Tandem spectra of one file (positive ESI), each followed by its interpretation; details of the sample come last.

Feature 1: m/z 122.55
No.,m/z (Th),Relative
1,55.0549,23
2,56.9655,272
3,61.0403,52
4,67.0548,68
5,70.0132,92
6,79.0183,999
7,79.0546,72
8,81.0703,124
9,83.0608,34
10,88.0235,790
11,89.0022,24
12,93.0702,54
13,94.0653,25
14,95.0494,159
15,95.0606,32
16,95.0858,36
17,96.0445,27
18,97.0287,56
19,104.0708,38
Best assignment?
Unknown. RT = 101 s

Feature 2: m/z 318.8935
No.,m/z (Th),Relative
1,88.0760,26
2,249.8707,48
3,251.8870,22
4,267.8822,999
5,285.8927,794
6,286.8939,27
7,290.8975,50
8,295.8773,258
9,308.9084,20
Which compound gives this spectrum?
Reads as inorganic or metal-containing ion. Estimated probability 0.80. RT = 100 s

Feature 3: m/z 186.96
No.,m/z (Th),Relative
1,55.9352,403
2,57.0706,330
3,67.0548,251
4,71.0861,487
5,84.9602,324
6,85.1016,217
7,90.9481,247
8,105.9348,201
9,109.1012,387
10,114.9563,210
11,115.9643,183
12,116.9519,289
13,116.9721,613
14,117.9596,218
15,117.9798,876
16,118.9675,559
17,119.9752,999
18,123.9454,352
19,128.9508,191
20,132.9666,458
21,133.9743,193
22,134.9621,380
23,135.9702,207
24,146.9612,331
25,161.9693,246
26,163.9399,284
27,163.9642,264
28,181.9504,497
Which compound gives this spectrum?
Reads as inorganic or metal-containing ion. Estimated probability 0.65. RT = 98 s

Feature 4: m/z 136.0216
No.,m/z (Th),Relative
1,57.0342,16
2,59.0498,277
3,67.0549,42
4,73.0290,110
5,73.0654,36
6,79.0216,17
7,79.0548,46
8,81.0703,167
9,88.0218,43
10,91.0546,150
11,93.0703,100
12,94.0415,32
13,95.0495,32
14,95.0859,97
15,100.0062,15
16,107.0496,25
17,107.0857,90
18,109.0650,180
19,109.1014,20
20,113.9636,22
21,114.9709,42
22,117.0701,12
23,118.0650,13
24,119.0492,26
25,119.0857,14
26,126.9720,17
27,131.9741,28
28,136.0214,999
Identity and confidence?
Small ions: 57.0342 C3H5O+. RT = 102 s

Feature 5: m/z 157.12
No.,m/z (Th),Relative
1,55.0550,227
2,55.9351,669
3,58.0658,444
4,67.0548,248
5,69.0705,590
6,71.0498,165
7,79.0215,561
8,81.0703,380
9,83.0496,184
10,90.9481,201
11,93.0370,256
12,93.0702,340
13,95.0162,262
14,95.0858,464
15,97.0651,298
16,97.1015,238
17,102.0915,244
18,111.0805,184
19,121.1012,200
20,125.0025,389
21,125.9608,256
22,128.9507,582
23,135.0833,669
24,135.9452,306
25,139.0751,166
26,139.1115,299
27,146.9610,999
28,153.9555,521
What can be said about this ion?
Small ions: 111.0805 C7H11O+, 102.0915 C5H12NO+, 97.0651 C6H9O+, 83.0496 C5H7O+, 81.0703 C6H9+. RT = 103 s

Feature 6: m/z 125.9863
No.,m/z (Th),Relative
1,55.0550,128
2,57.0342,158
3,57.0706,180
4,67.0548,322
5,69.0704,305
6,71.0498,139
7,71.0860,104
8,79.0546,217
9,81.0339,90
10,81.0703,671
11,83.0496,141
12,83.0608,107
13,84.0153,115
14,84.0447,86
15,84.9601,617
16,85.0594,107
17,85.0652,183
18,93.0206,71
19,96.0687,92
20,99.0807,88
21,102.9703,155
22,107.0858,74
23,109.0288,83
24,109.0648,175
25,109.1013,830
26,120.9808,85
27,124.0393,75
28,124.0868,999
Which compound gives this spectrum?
No annotation. RT = 99 s

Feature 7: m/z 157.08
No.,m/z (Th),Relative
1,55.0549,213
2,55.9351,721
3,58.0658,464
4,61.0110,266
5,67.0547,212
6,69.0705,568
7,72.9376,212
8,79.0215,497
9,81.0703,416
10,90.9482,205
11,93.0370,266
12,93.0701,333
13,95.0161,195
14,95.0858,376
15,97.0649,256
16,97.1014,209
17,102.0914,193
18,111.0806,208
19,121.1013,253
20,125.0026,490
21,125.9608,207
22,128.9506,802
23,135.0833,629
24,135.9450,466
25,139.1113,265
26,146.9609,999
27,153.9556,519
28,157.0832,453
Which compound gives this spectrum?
Small ions: 97.1014 C7H13+, 95.0858 C7H11+, 93.0701 C7H9+, 81.0703 C6H9+, 69.0705 C5H9+, 67.0547 C5H7+, 58.0658 C3H8N+, 55.0549 C4H7+. RT = 102 s

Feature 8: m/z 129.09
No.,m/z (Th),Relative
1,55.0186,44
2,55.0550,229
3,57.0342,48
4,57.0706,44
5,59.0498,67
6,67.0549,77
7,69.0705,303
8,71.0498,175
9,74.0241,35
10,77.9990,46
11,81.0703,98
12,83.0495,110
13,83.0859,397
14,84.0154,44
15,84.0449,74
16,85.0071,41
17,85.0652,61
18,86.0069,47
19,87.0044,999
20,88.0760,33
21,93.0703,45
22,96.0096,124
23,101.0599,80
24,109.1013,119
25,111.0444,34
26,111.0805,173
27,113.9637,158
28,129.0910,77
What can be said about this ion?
Small ions: 111.0805 C7H11O+, 101.0599 C5H9O2+, 85.0652 C5H9O+, 84.0449 C4H6NO+, 83.0859 C6H11+, 83.0495 C5H7O+, 81.0703 C6H9+, 71.0498 C4H7O+, 69.0705 C5H9+, 67.0549 C5H7+, 59.0498 C3H7O+, 55.0550 C4H7+. RT = 100 s

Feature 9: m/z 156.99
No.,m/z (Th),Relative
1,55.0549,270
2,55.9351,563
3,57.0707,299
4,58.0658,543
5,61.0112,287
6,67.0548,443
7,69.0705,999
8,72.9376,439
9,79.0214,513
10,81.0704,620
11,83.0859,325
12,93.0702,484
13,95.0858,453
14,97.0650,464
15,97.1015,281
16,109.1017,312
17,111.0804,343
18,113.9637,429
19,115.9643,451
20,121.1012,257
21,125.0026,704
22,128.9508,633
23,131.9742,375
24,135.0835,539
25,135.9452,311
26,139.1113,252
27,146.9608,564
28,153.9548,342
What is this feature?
No annotation. RT = 98 s

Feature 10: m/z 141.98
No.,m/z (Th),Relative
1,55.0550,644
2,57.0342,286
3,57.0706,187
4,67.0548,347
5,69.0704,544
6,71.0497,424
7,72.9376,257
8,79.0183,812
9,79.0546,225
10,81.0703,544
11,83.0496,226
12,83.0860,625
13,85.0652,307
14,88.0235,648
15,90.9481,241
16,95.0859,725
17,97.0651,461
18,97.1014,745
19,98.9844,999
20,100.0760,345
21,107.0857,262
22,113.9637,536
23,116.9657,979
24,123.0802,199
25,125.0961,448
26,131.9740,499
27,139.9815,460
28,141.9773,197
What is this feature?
Small ions: 79.0183 C5H3O+. RT = 99 s

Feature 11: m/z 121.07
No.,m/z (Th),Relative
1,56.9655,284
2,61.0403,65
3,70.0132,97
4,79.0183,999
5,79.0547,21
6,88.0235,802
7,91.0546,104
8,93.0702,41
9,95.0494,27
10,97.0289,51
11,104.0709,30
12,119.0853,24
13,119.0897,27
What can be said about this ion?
No annotation. RT = 102 s

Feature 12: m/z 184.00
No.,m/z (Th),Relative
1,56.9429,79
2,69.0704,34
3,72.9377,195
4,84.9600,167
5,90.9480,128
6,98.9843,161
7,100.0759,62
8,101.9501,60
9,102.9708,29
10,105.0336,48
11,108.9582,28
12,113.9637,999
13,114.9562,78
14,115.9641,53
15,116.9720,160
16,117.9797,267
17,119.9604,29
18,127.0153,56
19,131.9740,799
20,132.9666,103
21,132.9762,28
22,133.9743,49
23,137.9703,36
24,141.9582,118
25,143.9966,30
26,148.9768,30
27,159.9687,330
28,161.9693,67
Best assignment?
Reads as inorganic or metal-containing ion. Estimated probability 0.80. RT = 104 s

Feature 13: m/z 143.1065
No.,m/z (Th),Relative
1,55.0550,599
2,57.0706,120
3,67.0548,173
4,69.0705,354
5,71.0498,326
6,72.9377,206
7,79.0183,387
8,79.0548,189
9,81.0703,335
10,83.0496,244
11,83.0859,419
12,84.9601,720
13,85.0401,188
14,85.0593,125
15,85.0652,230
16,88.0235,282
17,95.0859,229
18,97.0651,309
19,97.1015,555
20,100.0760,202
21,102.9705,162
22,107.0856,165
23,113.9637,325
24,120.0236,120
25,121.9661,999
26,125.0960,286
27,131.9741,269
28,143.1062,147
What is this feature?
Small ions: 100.0760 C5H10NO+, 97.1015 C7H13+, 97.0651 C6H9O+, 95.0859 C7H11+, 85.0652 C5H9O+, 85.0401 C3H5N2O+, 83.0859 C6H11+, 83.0496 C5H7O+, 81.0703 C6H9+, 71.0498 C4H7O+, 69.0705 C5H9+, 67.0548 C5H7+, 57.0706 C4H9+, 55.0550 C4H7+. RT = 100 s

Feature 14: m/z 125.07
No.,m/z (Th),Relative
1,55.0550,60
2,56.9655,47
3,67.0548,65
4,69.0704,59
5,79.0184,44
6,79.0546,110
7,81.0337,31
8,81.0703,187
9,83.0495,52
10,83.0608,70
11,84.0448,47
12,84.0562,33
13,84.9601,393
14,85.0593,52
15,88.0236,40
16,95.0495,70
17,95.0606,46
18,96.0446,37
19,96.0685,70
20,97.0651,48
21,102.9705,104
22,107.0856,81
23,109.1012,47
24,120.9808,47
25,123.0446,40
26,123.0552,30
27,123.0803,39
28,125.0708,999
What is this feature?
Small ions: 97.0651 C6H9O+, 96.0446 C5H6NO+, 95.0606 C5H7N2+, 95.0495 C6H7O+, 84.0448 C4H6NO+, 83.0608 C4H7N2+, 83.0495 C5H7O+, 81.0703 C6H9+, 81.0337 C5H5O+, 79.0546 C6H7+, 79.0184 C5H3O+, 69.0704 C5H9+, 67.0548 C5H7+, 55.0550 C4H7+. RT = 103 s

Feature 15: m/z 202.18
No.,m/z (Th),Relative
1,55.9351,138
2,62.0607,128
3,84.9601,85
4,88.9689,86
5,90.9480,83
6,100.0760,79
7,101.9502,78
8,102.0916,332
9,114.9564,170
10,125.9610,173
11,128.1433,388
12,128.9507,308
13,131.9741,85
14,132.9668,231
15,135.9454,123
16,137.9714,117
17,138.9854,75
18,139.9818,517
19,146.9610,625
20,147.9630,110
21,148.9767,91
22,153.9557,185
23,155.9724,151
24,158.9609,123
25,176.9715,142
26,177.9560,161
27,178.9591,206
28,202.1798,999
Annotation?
Small ions: 128.1433 C8H18N+, 102.0916 C5H12NO+, 100.0760 C5H10NO+, 62.0607 C2H8NO+. RT = 101 s

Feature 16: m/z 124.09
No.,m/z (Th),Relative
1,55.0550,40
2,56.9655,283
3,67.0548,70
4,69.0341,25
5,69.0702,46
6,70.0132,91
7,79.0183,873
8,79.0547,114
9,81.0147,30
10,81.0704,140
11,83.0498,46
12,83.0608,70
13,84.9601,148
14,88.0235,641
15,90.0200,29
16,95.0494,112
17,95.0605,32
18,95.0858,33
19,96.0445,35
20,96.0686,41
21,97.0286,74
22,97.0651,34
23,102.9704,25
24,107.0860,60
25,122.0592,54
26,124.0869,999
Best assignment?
Small ions: 107.0860 C8H11+, 95.0494 C6H7O+, 83.0498 C5H7O+, 81.0704 C6H9+, 79.0547 C6H7+, 69.0702 C5H9+, 67.0548 C5H7+. RT = 98 s

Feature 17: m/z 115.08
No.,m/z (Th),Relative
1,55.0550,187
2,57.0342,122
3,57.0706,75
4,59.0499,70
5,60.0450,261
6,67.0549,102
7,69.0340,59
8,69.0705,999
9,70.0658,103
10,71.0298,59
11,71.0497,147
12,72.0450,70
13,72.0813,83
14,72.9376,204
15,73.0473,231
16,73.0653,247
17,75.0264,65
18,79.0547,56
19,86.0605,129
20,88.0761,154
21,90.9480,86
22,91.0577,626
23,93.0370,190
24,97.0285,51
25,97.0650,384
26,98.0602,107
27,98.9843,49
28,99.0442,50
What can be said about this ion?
Not annotated. RT = 99 s

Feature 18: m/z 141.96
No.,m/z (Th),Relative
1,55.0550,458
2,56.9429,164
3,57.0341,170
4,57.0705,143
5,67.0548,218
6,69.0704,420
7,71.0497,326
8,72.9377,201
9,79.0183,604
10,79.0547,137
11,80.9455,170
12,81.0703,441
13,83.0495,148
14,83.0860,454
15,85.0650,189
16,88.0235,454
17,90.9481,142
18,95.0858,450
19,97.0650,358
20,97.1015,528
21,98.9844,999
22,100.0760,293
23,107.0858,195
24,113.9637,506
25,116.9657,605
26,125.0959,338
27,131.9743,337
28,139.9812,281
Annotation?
Unassigned. RT = 97 s

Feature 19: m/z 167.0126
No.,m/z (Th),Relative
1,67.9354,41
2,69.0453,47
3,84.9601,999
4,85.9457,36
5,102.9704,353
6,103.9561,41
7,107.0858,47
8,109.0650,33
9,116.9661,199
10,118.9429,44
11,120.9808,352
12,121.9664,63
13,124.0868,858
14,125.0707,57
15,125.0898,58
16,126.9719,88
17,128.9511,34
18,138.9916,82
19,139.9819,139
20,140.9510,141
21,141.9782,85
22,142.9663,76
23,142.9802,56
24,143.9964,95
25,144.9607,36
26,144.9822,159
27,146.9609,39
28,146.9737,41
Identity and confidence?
Reads as inorganic or metal-containing ion. Estimated probability 0.80. RT = 99 s

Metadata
Organism: Streptomyces griseoflavus
MS platform: Q Exactive
Preparation in this study: LC-purified hormaomycin analysed on a Q Exactive mass spectrometer.
Strain: W384
Method: Q Exactive
Material: hormaomycin (LC purified)
Run type: standard
Title: hormaomycin (Streptomyces griseoflavus W384)
